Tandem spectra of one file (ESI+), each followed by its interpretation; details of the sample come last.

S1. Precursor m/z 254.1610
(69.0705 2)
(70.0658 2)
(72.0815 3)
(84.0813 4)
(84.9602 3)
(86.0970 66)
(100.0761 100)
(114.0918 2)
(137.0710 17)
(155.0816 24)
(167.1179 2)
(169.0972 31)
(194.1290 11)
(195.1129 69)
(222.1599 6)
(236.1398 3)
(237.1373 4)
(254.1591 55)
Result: Small ions: 86.0970 C5H12N+. Possible markers: 86.0970 (leucine or isoleucine immonium). Elutes at 233 s.

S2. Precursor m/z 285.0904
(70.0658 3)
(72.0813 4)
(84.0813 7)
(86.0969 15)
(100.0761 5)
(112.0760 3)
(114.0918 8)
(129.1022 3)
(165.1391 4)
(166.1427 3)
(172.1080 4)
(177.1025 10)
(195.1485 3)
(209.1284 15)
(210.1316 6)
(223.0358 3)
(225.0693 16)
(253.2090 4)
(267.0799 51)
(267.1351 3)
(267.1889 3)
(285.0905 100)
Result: Precursor loses H2O to 267.0799, C2H4O2 to 225.0693. Small ions: 165.1391 C10H17N2+, 114.0918 C6H12NO+, 112.0760 C6H10NO+, 100.0761 C5H10NO+, 86.0969 C5H12N+, 84.0813 C5H10N+, 72.0813 C4H10N+, 70.0658 C4H8N+. Possible markers: 86.0969 (leucine or isoleucine immonium). Elutes at 233 s.

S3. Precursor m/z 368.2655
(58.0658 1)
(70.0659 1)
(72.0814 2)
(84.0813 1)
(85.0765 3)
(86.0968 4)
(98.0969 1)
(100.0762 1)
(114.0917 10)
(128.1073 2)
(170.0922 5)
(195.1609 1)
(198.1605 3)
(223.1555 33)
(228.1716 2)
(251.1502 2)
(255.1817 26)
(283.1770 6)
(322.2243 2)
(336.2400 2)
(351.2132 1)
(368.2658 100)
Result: Tentative composition C18H34N5O3+. (p = 0.59). Elutes at 234 s.
Annotated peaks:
  72.0814: C4H10N+
  85.0765: C4H9N2+
  86.0968: C5H12N+
  98.0969: C6H12N+
  100.0762: C5H10NO+
  114.0917: C6H12NO+
  128.1073: C7H14NO+
  170.0922: C7H12N3O2+
  195.1609: C10H19N4+
  198.1605: C10H20N3O+
  223.1555: C11H19N4O+
  228.1716: C11H22N3O2+
  255.1817: C12H23N4O2+
  283.1770: C13H23N4O3+ loss of C5H11N
  322.2243: C16H28N5O2+ loss of C2H6O
  336.2400: C17H30N5O2+ loss of CH4O
  368.2658: C18H34N5O3+ (precursor)

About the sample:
Organism or sample type: Caenorhabditis elegans
Mass spectrometer: Q Exactive HF
Preparation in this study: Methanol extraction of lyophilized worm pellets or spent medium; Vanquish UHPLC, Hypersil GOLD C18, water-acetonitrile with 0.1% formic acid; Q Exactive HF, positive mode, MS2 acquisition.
Material: spent medium (exo-metabolome)
Genotype: glo-1 null mutant
Method: MS2 acquisition: top5
Dataset: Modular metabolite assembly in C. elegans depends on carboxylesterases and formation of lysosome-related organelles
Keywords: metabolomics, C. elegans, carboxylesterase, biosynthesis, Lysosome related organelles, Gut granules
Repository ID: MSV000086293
